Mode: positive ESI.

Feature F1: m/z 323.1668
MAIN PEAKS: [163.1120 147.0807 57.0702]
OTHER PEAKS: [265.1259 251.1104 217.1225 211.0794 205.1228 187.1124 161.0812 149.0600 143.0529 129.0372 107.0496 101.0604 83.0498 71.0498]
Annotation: Ion formula probably C18H27O3S+. Estimated probability 0.52. Retention time: 168 s.
Peaks:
- 57.0702 C4H9+
- 71.0498 C4H7O+
- 83.0498 C5H7O+
- 101.0604 C5H9O2+
- 107.0496 C7H7O+
- 129.0372 C6H9OS+ (C12H18O2 lost)
- 143.0529 C7H11OS+ (C11H16O2 lost)
- 147.0807 C10H11O+ (C8H16O2S lost)
- 149.0600 C9H9O2+ (C9H18OS lost)
- 163.1120 C11H15O+ (C7H12O2S lost)
- 187.1124 C13H15O+ (C5H12O2S lost)
- 205.1228 C13H17O2+ (C5H10OS lost)
- 211.0794 C11H15O2S+ (C7H12O lost)
- 217.1225 C14H17O2+ (C4H10OS lost)
- 251.1104 C14H19O2S+ (C4H8O lost)
- 265.1259 C15H21O2S+ (C3H6O lost)

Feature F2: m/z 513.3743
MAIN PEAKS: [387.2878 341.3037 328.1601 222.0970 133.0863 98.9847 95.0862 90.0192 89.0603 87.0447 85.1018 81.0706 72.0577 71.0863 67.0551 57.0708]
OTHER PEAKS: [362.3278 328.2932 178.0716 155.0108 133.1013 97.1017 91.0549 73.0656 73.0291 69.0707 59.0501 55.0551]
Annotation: Small ions: 133.1013 C10H13+, 133.0863 C6H13O3+, 97.1017 C7H13+, 95.0862 C7H11+, 91.0549 C7H7+, 89.0603 C4H9O2+, 87.0447 C4H7O2+, 85.1018 C6H13+, 81.0706 C6H9+, 73.0656 C4H9O+, 73.0291 C3H5O2+, 71.0863 C5H11+, 69.0707 C5H9+, 67.0551 C5H7+, 59.0501 C3H7O+, 57.0708 C4H9+, 55.0551 C4H7+. Possible markers: 133.0863 (polyethylene glycol unit), 89.0603 (polyethylene glycol unit). Retention time: 199 s.

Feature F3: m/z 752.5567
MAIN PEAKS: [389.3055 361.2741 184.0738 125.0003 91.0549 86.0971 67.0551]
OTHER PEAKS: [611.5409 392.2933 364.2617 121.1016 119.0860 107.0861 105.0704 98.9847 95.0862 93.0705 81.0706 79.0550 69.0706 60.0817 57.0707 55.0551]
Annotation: Ion formula probably C43H79NO7P+. Estimated probability 0.80. Retention time: 212 s.
Peaks:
- 55.0551 C4H7+
- 57.0707 C4H9+
- 60.0817 C3H10N+
- 67.0551 C5H7+
- 69.0706 C5H9+
- 79.0550 C6H7+
- 81.0706 C6H9+
- 86.0971 C5H12N+
- 91.0549 C7H7+
- 93.0705 C7H9+
- 95.0862 C7H11+
- 98.9847 H4O4P+
- 105.0704 C8H9+
- 107.0861 C8H11+
- 119.0860 C9H11+
- 121.1016 C9H13+
- 125.0003 C2H6O4P+
- 184.0738 C5H15NO4P+
- 361.2741 C23H37O3+
- 364.2617 C18H39NO4P+
- 389.3055 C25H41O3+
- 392.2933 C20H43NO4P+
- 611.5409 C41H71O3+ (C2H8NO4P lost)

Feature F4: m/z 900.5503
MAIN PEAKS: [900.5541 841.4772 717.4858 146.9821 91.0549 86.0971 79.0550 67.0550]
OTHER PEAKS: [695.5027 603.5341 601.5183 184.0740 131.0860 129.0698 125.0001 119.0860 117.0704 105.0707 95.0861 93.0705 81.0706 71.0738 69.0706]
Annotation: Probably PC 44:12, C52H80NO8P, as [M+Na]+. Estimated probability 0.74. Retention time: 215 s.
Peaks:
- 67.0550 C5H7+
- 69.0706 C5H9+
- 79.0550 C6H7+
- 81.0706 C6H9+
- 86.0971 C5H12N+
- 91.0549 C7H7+
- 93.0705 C7H9+
- 95.0861 C7H11+
- 105.0707 C8H9+
- 117.0704 C9H9+
- 119.0860 C9H11+
- 129.0698 C10H9+
- 131.0860 C10H11+
- 146.9821 C2H5NaO4P+
- 601.5183 C37H70NaO4+
- 603.5341 C37H72NaO4+
- 900.5541 C52H80NNaO8P+ precursor

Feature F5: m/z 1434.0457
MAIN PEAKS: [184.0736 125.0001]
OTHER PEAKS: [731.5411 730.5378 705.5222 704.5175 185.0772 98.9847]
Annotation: A weak lead: PC 30:0, C38H76NO8P, [2M+Na]+. This ion alone may not settle the call. Estimated probability 0.60. Retention time: 223 s.

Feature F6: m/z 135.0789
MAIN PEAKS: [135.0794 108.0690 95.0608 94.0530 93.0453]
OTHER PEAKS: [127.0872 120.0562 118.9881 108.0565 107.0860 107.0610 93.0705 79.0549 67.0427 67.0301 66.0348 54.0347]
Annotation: Losses from the precursor: HCN to 108.0690. Small ions: 120.0562 C6H6N3+, 107.0860 C8H11+, 107.0610 C6H7N2+, 95.0608 C5H7N2+, 93.0705 C7H9+, 93.0453 C5H5N2+, 79.0549 C6H7+, 67.0301 C3H3N2+, 66.0348 C4H4N+. Retention time: 261 s.

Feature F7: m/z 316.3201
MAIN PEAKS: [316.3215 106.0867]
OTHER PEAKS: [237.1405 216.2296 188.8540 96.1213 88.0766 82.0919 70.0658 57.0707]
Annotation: C19H42NO2+; most likely C19H41NO2 as [M+H]+. No structure assigned. Estimated probability 0.90. Retention time: 281 s.
Chance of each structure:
- 2-[2-hydroxyethyl(pentadecyl)amino]ethanol, CCCCCCCCCCCCCCCN(CCO)CCO as [M+H]+ (0.34)
- FA 19:0, CCCCCCCCCCCCCCCCCCC(=O)O as [M+NH4]+ (0.15)
- Methyl stearate, CCCCCCCCCCCCCCCCCC(=O)OC as [M+NH4]+ (0.13)
- something else (0.38)
Peaks:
- 57.0707 C4H9+
- 70.0658 C4H8N+
- 88.0766 C4H10NO+
- 106.0867 C4H12NO2+
- 316.3215 C19H42NO2+ precursor

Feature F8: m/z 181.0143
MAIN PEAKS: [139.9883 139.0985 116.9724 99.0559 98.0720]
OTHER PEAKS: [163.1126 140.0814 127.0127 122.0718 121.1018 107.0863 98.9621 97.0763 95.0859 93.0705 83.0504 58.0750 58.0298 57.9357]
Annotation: Likely inorganic or metal-containing ion. A better scan would help confirm this. Estimated probability 0.78. Retention time: 283 s.

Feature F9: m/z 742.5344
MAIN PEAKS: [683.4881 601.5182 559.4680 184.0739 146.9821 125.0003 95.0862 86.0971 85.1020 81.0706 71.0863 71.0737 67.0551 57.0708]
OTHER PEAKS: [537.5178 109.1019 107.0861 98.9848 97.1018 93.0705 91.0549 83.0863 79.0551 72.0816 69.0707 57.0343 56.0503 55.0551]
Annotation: Ion formula probably C39H78NNaO8P+. This ion alone may not settle the call. Estimated probability 0.83. Retention time: 330 s.
Peaks:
- 55.0551 C4H7+
- 56.0503 C3H6N+
- 57.0343 C3H5O+
- 57.0708 C4H9+
- 67.0551 C5H7+
- 69.0707 C5H9+
- 71.0863 C5H11+
- 72.0816 C4H10N+
- 79.0551 C6H7+
- 81.0706 C6H9+
- 83.0863 C6H11+
- 85.1020 C6H13+
- 86.0971 C5H12N+
- 91.0549 C7H7+
- 93.0705 C7H9+
- 95.0862 C7H11+
- 97.1018 C7H13+
- 107.0861 C8H11+
- 109.1019 C8H13+
- 146.9821 C2H5NaO4P+
- 601.5182 C37H70NaO4+ (C2H8NO4P lost)

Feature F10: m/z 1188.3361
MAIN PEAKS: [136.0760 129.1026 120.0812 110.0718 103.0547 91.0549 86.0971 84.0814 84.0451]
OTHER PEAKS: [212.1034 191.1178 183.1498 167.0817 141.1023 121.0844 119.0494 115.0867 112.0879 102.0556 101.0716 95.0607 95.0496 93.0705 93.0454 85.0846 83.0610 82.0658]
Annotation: Small ions: 120.0812 C8H10N+, 115.0867 C5H11N2O+, 110.0718 C5H8N3+, 103.0547 C8H7+, 102.0556 C4H8NO2+, 101.0716 C4H9N2O+, 95.0607 C5H7N2+, 93.0454 C5H5N2+, 91.0549 C7H7+, 86.0971 C5H12N+, 84.0814 C5H10N+, 84.0451 C4H6NO+, 83.0610 C4H7N2+. Possible markers: 120.0812 (phenylalanine immonium), 110.0718 (histidine immonium), 91.0549 (benzyl or tropylium). Retention time: 356 s.

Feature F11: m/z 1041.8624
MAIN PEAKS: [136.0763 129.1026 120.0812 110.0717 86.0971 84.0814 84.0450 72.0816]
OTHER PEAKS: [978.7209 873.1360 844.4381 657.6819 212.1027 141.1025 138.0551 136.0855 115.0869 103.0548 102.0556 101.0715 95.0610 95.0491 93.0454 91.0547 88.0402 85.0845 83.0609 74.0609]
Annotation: Small ions: 136.0763 C8H10NO+, 129.1026 C6H13N2O+, 120.0812 C8H10N+, 115.0869 C5H11N2O+, 110.0717 C5H8N3+, 103.0548 C8H7+, 102.0556 C4H8NO2+, 101.0715 C4H9N2O+, 91.0547 C7H7+, 88.0402 C3H6NO2+, 86.0971 C5H12N+, 84.0814 C5H10N+, 84.0450 C4H6NO+, 83.0609 C4H7N2+, 74.0609 C3H8NO+, 72.0816 C4H10N+. Possible markers: 136.0763 (tyrosine immonium), 120.0812 (phenylalanine immonium), 110.0717 (histidine immonium). Retention time: 358 s.

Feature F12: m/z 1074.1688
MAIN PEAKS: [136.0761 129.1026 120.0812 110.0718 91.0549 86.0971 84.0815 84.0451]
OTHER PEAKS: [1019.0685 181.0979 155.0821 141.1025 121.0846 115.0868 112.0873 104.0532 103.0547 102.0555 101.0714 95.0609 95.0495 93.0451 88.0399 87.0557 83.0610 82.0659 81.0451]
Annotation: Small ions: 120.0812 C8H10N+, 115.0868 C5H11N2O+, 112.0873 C5H10N3+, 110.0718 C5H8N3+, 103.0547 C8H7+, 102.0555 C4H8NO2+, 101.0714 C4H9N2O+, 95.0495 C6H7O+, 93.0451 C5H5N2+, 91.0549 C7H7+, 88.0399 C3H6NO2+, 87.0557 C3H7N2O+, 86.0971 C5H12N+, 84.0815 C5H10N+, 84.0451 C4H6NO+, 83.0610 C4H7N2+, 82.0659 C5H8N+, 81.0451 C4H5N2+. Possible markers: 120.0812 (phenylalanine immonium), 110.0718 (histidine immonium), 91.0549 (benzyl or tropylium). Retention time: 360 s.

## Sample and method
Source: Mus musculus
MS platform: Q Exactive Plus
Preparation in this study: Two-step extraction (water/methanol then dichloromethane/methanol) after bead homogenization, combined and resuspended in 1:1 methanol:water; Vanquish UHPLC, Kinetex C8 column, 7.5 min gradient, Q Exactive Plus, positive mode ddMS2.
This injection: material: lung tissue; latitude and longitude as deposited: 35.19 N, 97.44 W; health: influenza; treatment: influenza A virus infection; method: C8 reverse phase, positive polarity, ddMS2, Q Exactive Plus; extract: methanol-water then dichloromethane-methanol
Title: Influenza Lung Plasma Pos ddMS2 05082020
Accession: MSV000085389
